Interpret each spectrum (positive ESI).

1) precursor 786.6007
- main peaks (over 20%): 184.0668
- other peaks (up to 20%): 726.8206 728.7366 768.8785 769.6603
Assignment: Ion formula probably C44H85NO8P+. Much of the strong signal is not assigned to this ion. Elutes at 85.3 min.

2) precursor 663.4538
- main peaks (over 20%): 495.2666 [C30H40O4P+ loss of C12H24] 551.3298 [C34H48O4P+ loss of C8H16] 607.3925 [C38H56O4P+ loss of C4H8]
- other peaks (up to 20%): 439.2043 [C26H32O4P+]
Assignment: Likely Tris(2,4-di-tert-butylphenyl)phosphate, CC(C)(C)c1ccc(OP(=O)(Oc2ccc(C(C)(C)C)cc2C(C)(C)C)Oc2ccc(C(C)(C)C)cc2C(C)(C)C)c(C(C)(C)C)c1 (C42H63O4P, [M+H]+). Likely class: Organic phosphoric acids and derivatives. Estimated probability 0.80. Elutes at 83.2 min.
Structure candidates for C42H63O4P [M+H]+, most likely first: Tris(2,4-di-tert-butylphenyl)phosphate, CC(C)(C)c1ccc(OP(=O)(Oc2ccc(C(C)(C)C)cc2C(C)(C)C)Oc2ccc(C(C)(C)C)cc2C(C)(C)C)c(C(C)(C)C)c1: 80% | tris(3,5-ditert-butylphenyl) phosphate, CC(C)(C)c1cc(OP(=O)(Oc2cc(C(C)(C)C)cc(C(C)(C)C)c2)Oc2cc(C(C)(C)C)cc(C(C)(C)C)c2)cc(C(C)(C)C)c1: 4% | something else: 16%

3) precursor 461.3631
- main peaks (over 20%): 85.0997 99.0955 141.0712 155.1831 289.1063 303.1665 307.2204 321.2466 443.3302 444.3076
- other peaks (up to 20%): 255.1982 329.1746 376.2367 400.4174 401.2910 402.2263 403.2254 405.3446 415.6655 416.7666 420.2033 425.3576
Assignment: Ion formula probably C29H49O4+. This scan alone may not settle the call. Much of the strong signal is not assigned to this ion. Elutes at 84.9 min.

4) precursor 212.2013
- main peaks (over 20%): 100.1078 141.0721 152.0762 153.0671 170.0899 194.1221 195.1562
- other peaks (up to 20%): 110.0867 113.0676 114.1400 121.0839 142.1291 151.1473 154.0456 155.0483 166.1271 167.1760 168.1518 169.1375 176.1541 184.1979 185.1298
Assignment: Ion formula probably C13H26NO+. Much of the strong signal is not assigned to this ion. Elutes at 87.1 min.

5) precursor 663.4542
- main peaks (over 20%): 495.2663 [C30H40O4P+ loss of C12H24] 551.3296 [C34H48O4P+ loss of C8H16] 607.3923 [C38H56O4P+ loss of C4H8]
- other peaks (up to 20%): 439.2039 [C26H32O4P+]
Assignment: Likely Tris(2,4-di-tert-butylphenyl)phosphate, CC(C)(C)c1ccc(OP(=O)(Oc2ccc(C(C)(C)C)cc2C(C)(C)C)Oc2ccc(C(C)(C)C)cc2C(C)(C)C)c(C(C)(C)C)c1 (C42H63O4P, [M+H]+). Likely class: Organic phosphoric acids and derivatives. Estimated probability 0.80. Elutes at 87.7 min.
Structure candidates for C42H63O4P [M+H]+, most likely first: Tris(2,4-di-tert-butylphenyl)phosphate, CC(C)(C)c1ccc(OP(=O)(Oc2ccc(C(C)(C)C)cc2C(C)(C)C)Oc2ccc(C(C)(C)C)cc2C(C)(C)C)c(C(C)(C)C)c1: 80% | tris(3,5-ditert-butylphenyl) phosphate, CC(C)(C)c1cc(OP(=O)(Oc2cc(C(C)(C)C)cc(C(C)(C)C)c2)Oc2cc(C(C)(C)C)cc(C(C)(C)C)c2)cc(C(C)(C)C)c1: 4% | something else: 16%

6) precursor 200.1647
- main peaks (over 20%): 116.1071 [C6H14NO+ loss of C5H8O] 139.1232 140.1264 158.1178 [C8H16NO2+ loss of C3H6] 200.1650 [precursor]
- other peaks (up to 20%): 98.0966 [C6H12N+ loss of C5H10O2] 140.1069 [C8H14NO+ loss of C3H8O]
Assignment: Ion C11H22NO2+, likely [M+H]+ of C11H21NO2; structure open. Estimated probability 0.74. Elutes at 85.5 min.

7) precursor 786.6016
- main peaks (over 20%): 184.0511 [C12H8O2+•]
- other peaks (up to 20%): 504.4203 [C28H59NO4P+] 768.7498
Assignment: Ion formula probably C44H85NO8P+. Estimated probability 0.51. Elutes at 83.2 min.

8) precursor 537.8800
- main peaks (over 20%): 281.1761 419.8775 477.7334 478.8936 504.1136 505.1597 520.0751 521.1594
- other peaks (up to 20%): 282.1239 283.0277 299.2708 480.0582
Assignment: Likely inorganic or metal-containing ion. This scan alone may not settle the call. Estimated probability 0.78. Elutes at 84.8 min.

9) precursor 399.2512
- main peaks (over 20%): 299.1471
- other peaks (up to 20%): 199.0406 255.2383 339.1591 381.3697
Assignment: Ion formula C18H40O7P+; adduct and structure open. This scan alone may not settle the call. Much of the strong signal is not assigned to this ion. Elutes at 85.3 min.

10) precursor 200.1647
- main peaks (over 20%): 116.1071 [C6H14NO+ loss of C5H8O] 139.1231 140.1264 158.1178 [C8H16NO2+ loss of C3H6] 200.1649 [precursor]
- other peaks (up to 20%): 98.0966 [C6H12N+ loss of C5H10O2] 140.1069 [C8H14NO+ loss of C3H8O]
Assignment: Ion C11H22NO2+, likely [M+H]+ of C11H21NO2; structure open. Estimated probability 0.74. Elutes at 87.7 min.

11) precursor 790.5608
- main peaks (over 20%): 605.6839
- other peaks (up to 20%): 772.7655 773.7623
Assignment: Ion formula C42H81NO10P+; adduct and structure open. This scan alone may not settle the call. Much of the strong signal is not assigned to this ion. Elutes at 82.8 min.

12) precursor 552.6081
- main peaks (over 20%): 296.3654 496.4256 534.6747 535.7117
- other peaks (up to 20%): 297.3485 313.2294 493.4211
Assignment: Ion formula probably C37H78NO+. This scan alone may not settle the call. Elutes at 84.3 min.

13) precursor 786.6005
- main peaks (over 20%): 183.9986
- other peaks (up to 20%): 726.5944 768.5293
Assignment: Ion formula probably C44H85NO8P+. Elutes at 87.6 min.

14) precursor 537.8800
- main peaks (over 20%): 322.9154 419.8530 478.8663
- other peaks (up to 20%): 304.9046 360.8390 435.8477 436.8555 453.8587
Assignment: Likely inorganic or metal-containing ion. Estimated probability 0.80. Elutes at 87.1 min.

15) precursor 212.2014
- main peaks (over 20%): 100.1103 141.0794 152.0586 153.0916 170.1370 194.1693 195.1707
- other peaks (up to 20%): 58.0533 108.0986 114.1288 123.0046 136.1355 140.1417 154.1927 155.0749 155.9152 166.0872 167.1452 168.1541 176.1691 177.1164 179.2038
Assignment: Ion formula probably C13H26NO+. Much of the strong signal is not assigned to this ion. Elutes at 84.9 min.

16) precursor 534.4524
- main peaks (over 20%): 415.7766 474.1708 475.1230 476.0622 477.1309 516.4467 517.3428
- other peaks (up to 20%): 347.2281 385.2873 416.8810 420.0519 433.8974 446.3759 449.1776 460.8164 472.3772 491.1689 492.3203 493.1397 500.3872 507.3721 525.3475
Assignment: Ion formula probably C33H60NO4+. This scan alone may not settle the call. Elutes at 84.3 min.

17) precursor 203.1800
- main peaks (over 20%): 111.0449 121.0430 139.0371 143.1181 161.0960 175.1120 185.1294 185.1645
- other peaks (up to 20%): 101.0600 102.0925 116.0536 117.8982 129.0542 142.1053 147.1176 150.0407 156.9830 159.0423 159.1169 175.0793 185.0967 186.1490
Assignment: Neutral losses: C4H8 to 147.1176. Small ions: 159.1169 C12H15+, 147.1176 C11H15+. No confident formula. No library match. Elutes at 85.2 min.

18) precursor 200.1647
- main peaks (over 20%): 116.1072 [C6H14NO+ loss of C5H8O] 139.1232 158.1178 [C8H16NO2+ loss of C3H6] 200.1649 [precursor]
- other peaks (up to 20%): 98.0967 [C6H12N+ loss of C5H10O2] 140.1070 [C8H14NO+ loss of C3H8O] 140.1266
Assignment: Ion C11H22NO2+, likely [M+H]+ of C11H21NO2; structure open. Estimated probability 0.74. Elutes at 83.3 min.

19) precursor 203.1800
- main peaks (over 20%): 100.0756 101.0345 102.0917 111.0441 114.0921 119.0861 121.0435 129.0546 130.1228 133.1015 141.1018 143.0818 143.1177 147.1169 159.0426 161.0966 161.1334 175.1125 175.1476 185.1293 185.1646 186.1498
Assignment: Neutral losses: C3H6 to 161.1334, C4H8 to 147.1169. Small ions: 161.1334 C12H17+, 147.1169 C11H15+, 133.1015 C10H13+, 119.0861 C9H11+. No confident formula. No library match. Elutes at 87.0 min.

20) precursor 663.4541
- main peaks (over 20%): 495.2664 [C30H40O4P+ loss of C12H24] 551.3295 [C34H48O4P+ loss of C8H16] 607.3920 [C38H56O4P+ loss of C4H8]
- other peaks (up to 20%): 439.2039 [C26H32O4P+]
Assignment: Likely Tris(2,4-di-tert-butylphenyl)phosphate, CC(C)(C)c1ccc(OP(=O)(Oc2ccc(C(C)(C)C)cc2C(C)(C)C)Oc2ccc(C(C)(C)C)cc2C(C)(C)C)c(C(C)(C)C)c1 (C42H63O4P, [M+H]+). Likely class: Organic phosphoric acids and derivatives. Estimated probability 0.80. Elutes at 85.4 min.
Structure candidates for C42H63O4P [M+H]+, most likely first: Tris(2,4-di-tert-butylphenyl)phosphate, CC(C)(C)c1ccc(OP(=O)(Oc2ccc(C(C)(C)C)cc2C(C)(C)C)Oc2ccc(C(C)(C)C)cc2C(C)(C)C)c(C(C)(C)C)c1: 80% | tris(3,5-ditert-butylphenyl) phosphate, CC(C)(C)c1cc(OP(=O)(Oc2cc(C(C)(C)C)cc(C(C)(C)C)c2)Oc2cc(C(C)(C)C)cc(C(C)(C)C)c2)cc(C(C)(C)C)c1: 4% | something else: 16%

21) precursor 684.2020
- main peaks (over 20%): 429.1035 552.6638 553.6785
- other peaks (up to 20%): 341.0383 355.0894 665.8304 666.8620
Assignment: Likely siloxane background ion. This scan alone may not settle the call. Estimated probability 0.93. Elutes at 87.5 min.

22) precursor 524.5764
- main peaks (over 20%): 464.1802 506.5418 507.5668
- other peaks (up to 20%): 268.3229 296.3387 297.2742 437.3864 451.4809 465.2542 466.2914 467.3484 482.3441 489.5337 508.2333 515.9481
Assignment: Ion formula probably C35H74NO+. Elutes at 83.3 min.

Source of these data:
Organism: Homo sapiens
MS platform: LTQ Orbitrap Velos
This injection: treatment: mock infection; extract: MPLEx chloroform/methanol, lipid phase; material: primary human airway epithelial cells; time: 0 h; method: lipidomics, positive mode, LC-MS/MS, LTQ Orbitrap Velos
Project: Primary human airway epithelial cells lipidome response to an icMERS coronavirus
